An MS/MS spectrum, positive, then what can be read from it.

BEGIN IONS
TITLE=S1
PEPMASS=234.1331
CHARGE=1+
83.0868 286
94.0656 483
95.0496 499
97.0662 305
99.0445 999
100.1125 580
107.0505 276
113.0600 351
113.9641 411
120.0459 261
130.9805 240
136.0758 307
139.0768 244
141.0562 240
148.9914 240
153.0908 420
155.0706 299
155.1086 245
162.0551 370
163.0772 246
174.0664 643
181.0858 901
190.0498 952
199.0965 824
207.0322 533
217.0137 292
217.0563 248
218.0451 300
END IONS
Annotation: Mass differences fit H2O + NH3 to 199.0965. Ion formula probably C10H20NO5+. Elutes at 40 s.

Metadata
Source given for the study: Bike
Mass spectrometer: Q Exactive
Study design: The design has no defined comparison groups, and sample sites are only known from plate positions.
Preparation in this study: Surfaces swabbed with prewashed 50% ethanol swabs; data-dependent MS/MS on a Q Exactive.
This injection: material: swab of bike, helmet or lock surface; extract: 50% ethanol swab; setting: bike and helmet surfaces
Project: Wide MS Course Human Habitat Group 1
